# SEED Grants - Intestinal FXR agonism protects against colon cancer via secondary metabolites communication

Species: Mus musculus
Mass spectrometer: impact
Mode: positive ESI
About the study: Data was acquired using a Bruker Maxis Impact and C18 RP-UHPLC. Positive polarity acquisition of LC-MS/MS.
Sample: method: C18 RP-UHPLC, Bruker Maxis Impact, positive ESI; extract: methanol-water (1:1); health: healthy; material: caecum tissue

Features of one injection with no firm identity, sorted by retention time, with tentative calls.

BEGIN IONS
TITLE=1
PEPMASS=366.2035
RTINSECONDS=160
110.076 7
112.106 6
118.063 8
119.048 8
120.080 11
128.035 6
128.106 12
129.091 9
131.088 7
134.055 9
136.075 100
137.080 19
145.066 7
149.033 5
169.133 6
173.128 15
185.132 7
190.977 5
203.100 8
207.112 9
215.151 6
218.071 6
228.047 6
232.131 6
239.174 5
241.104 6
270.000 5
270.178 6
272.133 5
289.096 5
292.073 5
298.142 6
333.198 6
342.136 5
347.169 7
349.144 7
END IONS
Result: Best ion formula, uncertain: C18H28N3O5+. This scan alone may not settle the call. Confidence 0.73.
Fragment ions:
119.048 C8H7O+
120.080 C8H10N+
128.035 C5H6NO3+
128.106 C7H14NO+
129.091 C7H13O2+
134.055 C3H8N3O3+
136.075 C8H10NO+
169.133 C9H17N2O+
173.128 C8H17N2O2+
185.132 C14H17+
207.112 C11H15N2O2+
232.131 C14H18NO2+
239.174 C13H23N2O2+

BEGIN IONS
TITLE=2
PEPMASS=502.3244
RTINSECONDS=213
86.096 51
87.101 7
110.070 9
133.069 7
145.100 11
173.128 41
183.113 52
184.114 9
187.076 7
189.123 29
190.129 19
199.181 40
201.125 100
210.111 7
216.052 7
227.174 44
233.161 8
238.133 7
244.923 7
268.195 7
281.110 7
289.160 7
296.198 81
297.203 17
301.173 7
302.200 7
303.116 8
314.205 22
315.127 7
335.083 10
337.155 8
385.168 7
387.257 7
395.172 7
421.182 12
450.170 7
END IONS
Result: Best ion formula, uncertain: C23H44N5O7+. Confidence 0.56.
Fragment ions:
86.096 C5H12N+
110.070 C5H8N3+
145.100 C11H13+
173.128 C8H17N2O2+
183.113 C9H15N2O2+
187.076 C12H11O2+
189.123 C8H17N2O3+
190.129 C6H16N5O2+
199.181 C11H23N2O+
201.125 C12H15N3+•
210.111 C11H16NO3+
216.052 C9H6N5O2+
227.174 C12H23N2O2+
233.161 C9H21N4O3+
238.133 C15H16N3+
281.110 C8H17N4O7+
315.127 C12H19N4O6+
387.257 C18H35N4O5+
Ranked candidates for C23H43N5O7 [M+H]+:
6% CCC(C)C(NC(=O)C(CC(C)C)NC(=O)C(N)CO)C(=O)NCC(=O)NC(CC(C)C)C(=O)O
6% CC(C)CC(NC(=O)C(CC(C)C)NC(=O)C(NC(=O)C(N)C(C)O)C(C)C)C(=O)NCC(=O)O (in silico)
88% other

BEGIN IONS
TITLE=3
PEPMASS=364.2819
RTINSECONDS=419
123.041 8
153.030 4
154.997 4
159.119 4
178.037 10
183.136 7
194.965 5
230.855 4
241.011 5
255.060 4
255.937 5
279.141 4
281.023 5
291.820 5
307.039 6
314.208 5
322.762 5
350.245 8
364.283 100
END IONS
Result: The ion is C20H39NNaO3+. Another ion of the same compound would help confirm this.

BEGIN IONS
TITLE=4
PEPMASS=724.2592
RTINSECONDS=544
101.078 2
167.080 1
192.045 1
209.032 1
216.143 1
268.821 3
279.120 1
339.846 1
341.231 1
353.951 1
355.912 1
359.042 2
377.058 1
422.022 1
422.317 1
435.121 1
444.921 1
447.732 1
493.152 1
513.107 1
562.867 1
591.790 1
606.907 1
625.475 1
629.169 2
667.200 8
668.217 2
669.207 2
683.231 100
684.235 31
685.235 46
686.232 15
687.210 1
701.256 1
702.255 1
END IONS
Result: Formula candidates: C28H47NNaO19+ (score 0.09, explains 74%). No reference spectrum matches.
